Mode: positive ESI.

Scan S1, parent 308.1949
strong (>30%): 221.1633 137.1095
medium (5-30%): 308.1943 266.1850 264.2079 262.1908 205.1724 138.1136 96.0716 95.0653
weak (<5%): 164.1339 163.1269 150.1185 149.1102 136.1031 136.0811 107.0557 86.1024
Tentative composition C16H26N3O3+. This scan alone may not settle the call. Some main peaks are unassigned, so the spectrum may be mixed. tR 2.5 min.

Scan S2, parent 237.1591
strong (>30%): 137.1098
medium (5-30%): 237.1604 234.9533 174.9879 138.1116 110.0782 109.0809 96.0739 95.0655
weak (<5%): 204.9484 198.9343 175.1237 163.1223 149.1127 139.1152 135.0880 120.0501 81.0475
Tentative composition C13H21N2O2+. This scan alone may not settle the call. Some main peaks are unassigned, so the spectrum may be mixed. tR 2.5 min.

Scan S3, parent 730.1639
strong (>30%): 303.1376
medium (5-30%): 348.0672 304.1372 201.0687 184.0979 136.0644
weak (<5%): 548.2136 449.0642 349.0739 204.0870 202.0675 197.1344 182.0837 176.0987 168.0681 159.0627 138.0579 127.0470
[M+H]+ of C23H37N7O14P2S; best candidate, uncertain: 3'-dephospho-acetyl-coenzyme A, CC(=O)SCCNC(=O)CCNC(=O)C(O)C(C)(C)COP(=O)(O)OP(=O)(O)OCC1OC(n2cnc3c(N)ncnc32)C(O)C1O. Likely class: Fatty Acyls. tR 2.7 min.
Possible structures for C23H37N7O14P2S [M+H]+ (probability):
- 3'-dephospho-acetyl-coenzyme A, CC(=O)SCCNC(=O)CCNC(=O)C(O)C(C)(C)COP(=O)(O)OP(=O)(O)OCC1OC(n2cnc3c(N)ncnc32)C(O)C1O: 0.69
- none of these: 0.31

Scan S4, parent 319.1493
strong (>30%): 277.1287 [C13H17N4O3+ (loss of CH2N2)] 259.1191 [C13H15N4O2+ (loss of CH4N2O)] 231.0765 [C12H11N2O3+ (loss of C2H8N4)] 150.0563 [C8H8NO2+]
medium (5-30%): 302.1235 [C14H16N5O3+ (loss of NH3)] 284.1167 [C14H14N5O2+ (loss of H2O + NH3)] 257.1026 [C13H13N4O2+ (loss of CH6N2O)] 233.1410 [C12H17N4O+ (loss of C2H2N2O2)] 232.0741 [C14H8N4+•] 203.0819 [C11H11N2O2+] 202.0979 [C11H12N3O+] 187.0904 151.0638 [C8H9NO2+•] 140.0867 132.0478 126.0707 120.0487 111.0617
C14H19N6O3+; most likely C14H18N6O3 as [M+H]+. No structure assigned. This scan alone may not settle the call. tR 2.9 min.

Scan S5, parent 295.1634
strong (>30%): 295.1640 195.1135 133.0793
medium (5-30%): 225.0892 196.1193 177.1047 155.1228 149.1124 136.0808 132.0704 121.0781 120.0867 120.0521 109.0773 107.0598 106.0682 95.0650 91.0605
C15H23N2O4+; most likely C15H22N2O4 as [M+H]+. No structure assigned. tR 2.9 min.

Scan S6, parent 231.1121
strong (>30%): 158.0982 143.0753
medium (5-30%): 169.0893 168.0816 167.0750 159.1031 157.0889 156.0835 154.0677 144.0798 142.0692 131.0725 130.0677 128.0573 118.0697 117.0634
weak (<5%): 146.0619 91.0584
The ion is C13H15N2O2+. Some main peaks are unassigned, so the spectrum may be mixed. tR 2.9 min.

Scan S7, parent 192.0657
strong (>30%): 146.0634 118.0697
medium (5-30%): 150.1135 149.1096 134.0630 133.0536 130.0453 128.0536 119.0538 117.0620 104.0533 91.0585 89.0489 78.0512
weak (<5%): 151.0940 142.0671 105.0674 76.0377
C10H10NO3+; most likely C10H9NO3 as [M+H]+. No structure assigned. tR 3.0 min.

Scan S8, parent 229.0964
strong (>30%): 183.0928 [C12H11N2+ (loss of CH2O2)] 115.0575
medium (5-30%): 184.0964 182.0865 168.0739 142.0668 129.0724
weak (<5%): 169.0679 167.0652 156.0820 154.0676 143.0660 130.0706 118.0674 116.0592 84.0895
C13H13N2O2+; most likely C13H12N2O2 as [M+H]+. No structure assigned. This scan alone may not settle the call. tR 3.1 min.
Possible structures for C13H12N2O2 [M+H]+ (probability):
- CC1=NC(C(=O)O)Cc2c1[nH]c1ccccc21: 0.32
- CC1=NCC(C(=O)O)c2c1[nH]c1ccccc21: 0.04
- none of these: 0.64

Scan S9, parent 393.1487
strong (>30%): 300.1093 [C14H14N5O3+ (loss of C2H7NO3)] 240.0879 216.0887 [C10H10N5O+]
medium (5-30%): 333.1125 301.1146 273.1118 246.1028 241.0947 230.1017 [C10H16NO5+] 226.0709 [C10H12NO5+] 225.0640 218.1026 149.0299 136.0795 136.0554 130.0890 120.0843 86.1037
C16H21N6O6+; most likely C16H20N6O6 as [M+H]+. No structure assigned. tR 3.1 min.
Possible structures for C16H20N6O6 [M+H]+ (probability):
- COC(=O)NC(C(=O)OC)C(O)Cc1c(C)nc2n(C)c3nc[nH]c3c(=O)n12: 0.54
- none of these: 0.46

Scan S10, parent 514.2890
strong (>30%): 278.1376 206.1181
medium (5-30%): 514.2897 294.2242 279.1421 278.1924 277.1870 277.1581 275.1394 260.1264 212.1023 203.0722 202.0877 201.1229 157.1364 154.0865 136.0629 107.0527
Tentative formulas, best first: C28H40N3O6+ 0.37; C25H44N3O6S+ 0.10. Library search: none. tR 3.4 min.

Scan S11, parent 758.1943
strong (>30%): 331.1683
medium (5-30%): 439.1760 348.0643 333.1603 332.1684 256.0589 229.1507 229.0993 201.1203 184.0965 162.0985 159.0598 [C6H11N2OS+] 136.0643
weak (<5%): 514.1716 349.0661 341.0913 309.1348 199.1151
C25H42N7O14P2S+; most likely C25H41N7O14P2S as [M+H]+. No structure assigned. tR 3.4 min.
Possible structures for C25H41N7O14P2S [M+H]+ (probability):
- CC(C)C(=O)SCCNC(=O)CCNC(=O)C(O)C(C)(C)COP(=O)(O)OP(=O)(O)OCC1OC(n2cnc3c(N)ncnc32)C(O)C1O (in silico): 0.10
- CCCC(=O)SCCNC(=O)CCNC(=O)C(O)C(C)(C)COP(=O)(O)OP(=O)(O)OCC1OC(n2cnc3c(N)ncnc32)C(O)C1O (in silico): 0.09
- none of these: 0.81

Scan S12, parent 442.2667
strong (>30%): 206.1184 [C12H16NO2+]
medium (5-30%): 442.2699 [C25H36N3O4+ (precursor)] 294.2158 [C16H28N3O2+] 277.1908 [C16H25N2O2+] 276.2094 220.1335 [C13H18NO2+] 207.1223 205.1333 [C12H17N2O+] 149.0622 107.0538
weak (<5%): 425.2422 223.1442 108.0574
C25H36N3O4+; most likely C25H35N3O4 as [M+H]+. No structure assigned. Likely class: Phenols. tR 3.4 min.
Possible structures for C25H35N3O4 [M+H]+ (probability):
- NCCCCN(CCCNC(=O)CCc1ccc(O)cc1)C(=O)CCc1ccc(O)cc1 (in silico): 0.11
- O=C(CCc1ccc(O)cc1)NCCCCNCCCNC(=O)CCc1ccc(O)cc1 (in silico): 0.05
- none of these: 0.84

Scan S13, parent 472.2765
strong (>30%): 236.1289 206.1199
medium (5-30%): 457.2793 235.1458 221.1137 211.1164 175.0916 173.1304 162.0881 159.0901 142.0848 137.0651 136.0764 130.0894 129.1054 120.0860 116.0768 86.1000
The ion is C26H38N3O5+. This scan alone may not settle the call. tR 3.5 min.

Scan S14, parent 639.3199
strong (>30%): 331.1838 [C10H27N4O8+] 323.1586 313.1748 [C15H25N2O5+] 295.1638 279.1317 265.1525 263.1382 [C14H19N2O3+]
medium (5-30%): 470.2292 440.2173 359.1805 341.1679 297.1441 [C14H21N2O5+] 293.1473 251.1386 [C13H19N2O3+] 236.1140 [C9H18NO6+] 218.1034 [C9H16NO5+] 120.0850 116.0747
Tentative composition C30H47N4O11+. tR 3.6 min.
Possible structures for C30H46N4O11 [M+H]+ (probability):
- CC(C)CC(NC(=O)C(NCC(=O)C(O)C(O)C(O)CO)C(C)O)C(=O)NC(Cc1ccccc1)C(=O)N1CCCC1C(=O)O (in silico): 0.14
- none of these: 0.86

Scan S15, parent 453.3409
strong (>30%): 453.3415 [C24H45N4O4+ (precursor)] 210.1499 [C12H20NO2+] 209.1656 [C12H21N2O+] 182.1550 [C11H20NO+] 146.0832 [C9H10N2+•] 100.1181
medium (5-30%): 436.3389 435.3359 [C24H43N4O3+ (loss of H2O)] 336.2243 327.2852 326.2739 [C22H34N2+•] 227.1760 [C12H23N2O2+] 226.1907 [C12H24N3O+] 211.1562 [C10H19N4O+] 147.0867 139.0914 120.0857 100.0803
Tentative composition C24H45N4O4+. tR 3.6 min.

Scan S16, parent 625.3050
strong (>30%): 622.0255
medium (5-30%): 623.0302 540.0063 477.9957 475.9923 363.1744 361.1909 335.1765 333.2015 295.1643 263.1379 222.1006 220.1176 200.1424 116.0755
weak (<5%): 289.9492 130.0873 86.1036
Tentative composition C29H45N4O11+. This scan alone may not settle the call. Some main peaks are unassigned, so the spectrum may be mixed. tR 3.6 min.

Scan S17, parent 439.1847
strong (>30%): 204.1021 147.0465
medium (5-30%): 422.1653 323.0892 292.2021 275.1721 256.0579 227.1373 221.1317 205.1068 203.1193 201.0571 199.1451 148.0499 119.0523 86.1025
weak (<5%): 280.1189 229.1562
Tentative composition C24H27N2O6+. This scan alone may not settle the call. Some main peaks are unassigned, so the spectrum may be mixed. tR 3.6 min.

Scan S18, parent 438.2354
strong (>30%): 204.1028 [C12H14NO2+ (*CCCNC(=O)C=Cc1ccc(O)cc1)] 147.0464
medium (5-30%): 292.2019 [C16H26N3O2+] 275.1744 [C16H23N2O2+] 221.1294 [C12H17N2O2+ (*NCCCNC(=O)C=Cc1ccc(O)cc1)] 205.1068 203.1172 [C12H15N2O+] 148.0491 119.0540
weak (<5%): 438.2292 349.1215 348.1239 293.2014 291.0624 276.1767 274.1907 218.1166 146.1689
Likely Dicoumaroyl Spermidine, O=C(C=Cc1ccc(O)cc1)NCCCCNCCCNC(=O)C=Cc1ccc(O)cc1 (C25H31N3O4, [M+H]+). tR 3.7 min.
Possible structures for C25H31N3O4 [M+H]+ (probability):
- Dicoumaroyl Spermidine, O=C(C=Cc1ccc(O)cc1)NCCCCNCCCNC(=O)C=Cc1ccc(O)cc1: 0.77
- O=C1CC(c2ccc(O)cc2)NCCCN(C(=O)C=Cc2ccc(O)cc2)CCCCN1: 0.07
- none of these: 0.16

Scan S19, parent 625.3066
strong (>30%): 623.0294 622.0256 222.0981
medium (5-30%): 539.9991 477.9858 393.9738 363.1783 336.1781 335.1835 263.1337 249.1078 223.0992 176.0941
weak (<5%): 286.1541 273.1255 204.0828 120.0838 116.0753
C29H45N4O11+; most likely C29H44N4O11 as [M+H]+. No structure assigned. Some main peaks are unassigned, so the spectrum may be mixed. tR 3.7 min.

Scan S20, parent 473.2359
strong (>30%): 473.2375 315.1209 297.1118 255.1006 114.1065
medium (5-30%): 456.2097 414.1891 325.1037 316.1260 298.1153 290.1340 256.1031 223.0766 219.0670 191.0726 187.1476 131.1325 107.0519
Tentative formulas, best first: C25H31F2N4O3+ 0.14. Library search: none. tR 3.7 min.

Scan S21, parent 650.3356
strong (>30%): 360.2117 263.1387 [C14H19N2O3+] 247.1282 [C10H19N2O5+]
medium (5-30%): 388.2086 [C17H30N3O7+] 370.1961 361.2152 342.2036 [C16H28N3O5+] 303.1670 [C12H23N4O5+] 274.1371 [C6H20N5O7+] 264.1373 250.1265 248.1318 241.1562 [C12H21N2O3+] 229.1207 [C13H15N3O+•] 213.1595 [C11H21N2O2+] 120.0831 116.0736 100.0795
C31H48N5O10+; most likely C31H47N5O10 as [M+H]+. No structure assigned. Likely class: Carboxylic acids and derivatives. tR 3.8 min.

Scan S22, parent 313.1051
strong (>30%): 267.1007 [C17H15O3+ (loss of CH2O2)] 249.0905 [C17H13O2+ (loss of CH2O2 + H2O)] 225.0915 [C15H13O2+ (loss of C3H4O3)] 221.0955 [C16H13O+ (loss of C2H4O4)] 211.0764 [C14H11O2+] 210.0666 [C14H10O2+•]
medium (5-30%): 277.0876 [C18H13O3+ (loss of 2 H2O)] 271.0970 [C16H15O4+ (loss of C2H2O)] 253.0848 [C16H13O3+ (loss of C2H4O2)] 226.0966 208.0836 207.0778 197.0954 [C14H13O+] 193.1026 [C15H13+] 183.0841 179.0879 178.0791 [C14H10+•] 107.0531
C18H17O5+; most likely C18H16O5 as [M+H]+. No structure assigned. tR 4.0 min.

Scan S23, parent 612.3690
strong (>30%): 454.2957 355.2323 341.2196 327.2368 [C11H31N6O5+] 270.1816 [C13H24N3O3+] 242.1508 [C11H20N3O3+] 185.1290 [C9H17N2O2+] 157.1365
medium (5-30%): 567.3802 455.3058 426.3036 383.2645 328.2429 318.1803 243.1519 204.1366 171.1123 [C8H15N2O2+] 86.1021
C28H50N7O8+; most likely C28H49N7O8 as [M+H]+. No structure assigned. This scan alone may not settle the call. tR 4.1 min.

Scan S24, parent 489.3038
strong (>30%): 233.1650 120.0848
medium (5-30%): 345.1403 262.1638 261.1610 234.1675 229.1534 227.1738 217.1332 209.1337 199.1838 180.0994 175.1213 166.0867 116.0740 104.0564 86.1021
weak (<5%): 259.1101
C26H41N4O5+; most likely C26H40N4O5 as [M+H]+. No structure assigned. tR 4.1 min.

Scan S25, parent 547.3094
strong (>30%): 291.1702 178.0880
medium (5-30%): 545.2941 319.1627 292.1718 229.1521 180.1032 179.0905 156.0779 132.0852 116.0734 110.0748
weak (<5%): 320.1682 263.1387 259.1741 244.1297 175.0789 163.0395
C28H43N4O7+; most likely C28H42N4O7 as [M+H]+. No structure assigned. Some main peaks are unassigned, so the spectrum may be mixed. tR 4.1 min.

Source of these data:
Organism: Mus musculus
Acquired on: maXis 4G
Treatment: vehicle
Time: time point 1
Extract: methanol-water (7:3)
Material: feces
Study: Bile acids gavage experiment
Keywords: bile acids, mice
MassIVE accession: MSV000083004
